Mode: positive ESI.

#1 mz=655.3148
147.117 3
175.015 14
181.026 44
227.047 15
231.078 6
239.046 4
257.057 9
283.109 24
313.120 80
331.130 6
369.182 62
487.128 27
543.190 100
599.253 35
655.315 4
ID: Neutral losses: C4H8 to 599.253. Tentative formulas, best first: C40H44N2NaO5+ (100% of fragment height). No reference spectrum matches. It comes off at 16.8 min.

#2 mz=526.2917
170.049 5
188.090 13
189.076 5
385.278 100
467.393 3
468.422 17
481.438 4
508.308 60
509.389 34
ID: Best ion formula, uncertain: C27H45NO7P+. It comes off at 16.7 min.

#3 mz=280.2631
95.086 21 C7H11+
97.101 11 C7H13+
109.101 21 C8H13+
114.091 9 C6H12NO+
121.101 10 C9H13+
123.117 15 C9H15+
128.107 9 C7H14NO+
133.101 10 C10H13+
135.117 12 C10H15+
137.132 9 C10H17+
147.117 10 C11H15+
149.132 12 C11H17+
151.148 8 C11H19+
161.132 10
163.148 11 C12H19+
165.164 10 C12H21+
170.154 7 C10H20NO+
175.148 9
179.179 8 C13H23+
245.226 69 C18H29+
263.237 88 C18H31O+
280.263 100 C18H34NO+ (precursor)
ID: Probably FA 18:2 amide, C18H33NO, as [M+H]+. (p = 0.78). It comes off at 17.4 min.

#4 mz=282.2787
95.086 9 C7H11+
97.101 12 C7H13+
100.076 6 C5H10NO+
109.101 7 C8H13+
111.080 5 C7H11O+
111.117 9 C8H15+
114.091 10 C6H12NO+
121.101 7 C9H13+
123.117 5 C9H15+
125.096 5 C8H13O+
128.107 8 C7H14NO+
135.117 11 C10H15+
139.112 4 C9H15O+
142.123 6 C8H16NO+
149.132 9 C11H17+
156.138 4 C9H18NO+
163.148 6
177.164 5
184.169 4 C11H22NO+
247.242 30 C18H31+
265.252 26 C18H33O+
282.279 100 C18H36NO+ (precursor)
ID: Tentatively the lipid FA 18:1 amide (C18H35NO, [M+H]+). (p = 0.53). It comes off at 16.7 min.

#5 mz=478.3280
95.086 1
125.000 5 C2H6O4P+
163.016 9 C5H8O4P+
181.026 4 C5H10O5P+
184.073 3 C5H15NO4P+
239.237 1 C16H31O+
283.263 1 C18H35O2+
419.256 23 C21H40O6P+
420.259 2
478.330 100 C24H49NO6P+ (precursor)
ID: Probably LPC O-16:2, C24H48NO6P, as [M+H]+. (p = 0.74). It comes off at 18.0 min.

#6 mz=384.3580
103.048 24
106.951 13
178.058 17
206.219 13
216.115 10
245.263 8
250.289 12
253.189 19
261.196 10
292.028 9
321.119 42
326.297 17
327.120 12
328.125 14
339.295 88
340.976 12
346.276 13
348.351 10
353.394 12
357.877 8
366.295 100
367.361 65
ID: Best ion formula, uncertain: C22H46N3O2+. This scan alone may not settle the call. Much of the strong signal is not assigned to this ion. It comes off at 16.6 min.

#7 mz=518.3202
104.107 57 C5H14NO+
146.982 10 C2H5NaO4P+
313.273 6 C19H37O3+
459.247 100 C21H41NaO7P+
518.321 9 C24H50NNaO7P+ (precursor)
ID: Probably LPC 16:0, C24H50NO7P, as [M+Na]+. (p = 0.73). It comes off at 17.8 min.

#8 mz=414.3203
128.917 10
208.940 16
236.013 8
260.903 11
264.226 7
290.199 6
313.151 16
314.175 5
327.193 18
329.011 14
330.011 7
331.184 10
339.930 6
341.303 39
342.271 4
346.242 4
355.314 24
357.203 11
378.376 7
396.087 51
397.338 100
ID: Ion formula C23H44NO5+; adduct and structure open. This scan alone may not settle the call. Much of the strong signal is not assigned to this ion. It comes off at 17.0 min.

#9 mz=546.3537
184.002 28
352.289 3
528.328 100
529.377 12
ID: Ion formula C28H53NO7P+; adduct and structure open. This scan alone may not settle the call. Much of the strong signal is not assigned to this ion. It comes off at 17.6 min.

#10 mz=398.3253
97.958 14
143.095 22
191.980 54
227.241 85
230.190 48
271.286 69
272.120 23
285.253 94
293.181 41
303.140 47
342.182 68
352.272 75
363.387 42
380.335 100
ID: Best ion formula, uncertain: C23H44NO4+. This scan alone may not settle the call. It comes off at 17.2 min.

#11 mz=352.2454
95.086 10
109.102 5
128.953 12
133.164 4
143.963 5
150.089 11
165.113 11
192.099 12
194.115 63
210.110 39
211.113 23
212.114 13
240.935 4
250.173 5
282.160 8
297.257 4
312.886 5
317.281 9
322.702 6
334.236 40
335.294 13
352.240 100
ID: Neutral losses: H2O to 334.236. Low-mass fragments fit 95.086 C7H11+. Formula: undetermined. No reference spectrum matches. It comes off at 17.5 min.

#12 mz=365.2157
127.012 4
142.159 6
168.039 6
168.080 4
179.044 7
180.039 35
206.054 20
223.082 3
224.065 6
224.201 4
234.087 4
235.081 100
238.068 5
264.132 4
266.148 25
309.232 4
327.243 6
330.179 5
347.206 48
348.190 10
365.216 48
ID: Neutral losses: NH3 to 348.190, H2O to 347.206. Low-mass fragments fit 142.159 C9H20N+. Formula: undetermined. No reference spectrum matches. It comes off at 17.0 min.

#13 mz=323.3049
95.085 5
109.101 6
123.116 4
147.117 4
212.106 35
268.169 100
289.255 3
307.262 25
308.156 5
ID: Ion formula C20H39N2O+; adduct and structure open. This scan alone may not settle the call. Much of the strong signal is not assigned to this ion. It comes off at 17.8 min.

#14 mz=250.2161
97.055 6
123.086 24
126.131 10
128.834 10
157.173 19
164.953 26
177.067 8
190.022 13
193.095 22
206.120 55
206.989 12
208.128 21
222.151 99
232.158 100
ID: Best ion formula, uncertain: C16H28NO+. This scan alone may not settle the call. It comes off at 17.3 min.

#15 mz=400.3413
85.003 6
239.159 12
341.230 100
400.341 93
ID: Ion formula C23H46NO4+; adduct and structure open. This scan alone may not settle the call. Much of the strong signal is not assigned to this ion. It comes off at 17.0 min.

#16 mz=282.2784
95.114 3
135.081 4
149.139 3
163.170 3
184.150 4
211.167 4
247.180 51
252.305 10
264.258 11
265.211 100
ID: Best ion formula, uncertain: C18H36NO+. Much of the strong signal is not assigned to this ion. It comes off at 17.7 min.

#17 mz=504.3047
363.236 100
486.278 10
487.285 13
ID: Best ion formula, uncertain: C23H48NNaO7P+. This scan alone may not settle the call. It comes off at 17.5 min.

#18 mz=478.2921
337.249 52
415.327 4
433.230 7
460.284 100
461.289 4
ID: Ion formula C23H45NO7P+; adduct and structure open. This scan alone may not settle the call. It comes off at 16.7 min.

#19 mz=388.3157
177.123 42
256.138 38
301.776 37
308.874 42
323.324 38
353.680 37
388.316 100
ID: Best ion formula, uncertain: C20H42N3O4+. This scan alone may not settle the call. Much of the strong signal is not assigned to this ion. It comes off at 18.1 min.

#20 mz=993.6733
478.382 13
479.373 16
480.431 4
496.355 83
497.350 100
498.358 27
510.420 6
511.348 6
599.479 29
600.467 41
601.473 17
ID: Best ion formula, uncertain: C48H101N2O14P2+. What was isolated is the M+2 isotope of that ion. (p = 0.78). It comes off at 18.3 min.

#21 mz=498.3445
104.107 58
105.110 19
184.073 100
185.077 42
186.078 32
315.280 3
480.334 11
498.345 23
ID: Best ion formula, uncertain: C24H51NO7P+. What was isolated is the M+2 isotope of that ion. (p = 0.80). It comes off at 17.9 min.

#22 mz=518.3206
146.982 100 C2H5NaO4P+
313.273 68 C19H37O3+
335.255 3
459.248 83 C21H41NaO7P+
518.322 16 C24H50NNaO7P+ (precursor)
ID: Tentatively the lipid LPC 16:0 (C24H50NO7P, [M+Na]+). (p = 0.64). It comes off at 16.8 min.

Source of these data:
Source: Mus musculus
MS platform: LTQ Orbitrap Velos
Extract: MPLEx chloroform/methanol, lipid phase
Treatment: wild-type West Nile virus
Strain: C57BL/6J
Material: brain cortex
Method: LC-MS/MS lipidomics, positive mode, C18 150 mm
Time: 2 days
Study: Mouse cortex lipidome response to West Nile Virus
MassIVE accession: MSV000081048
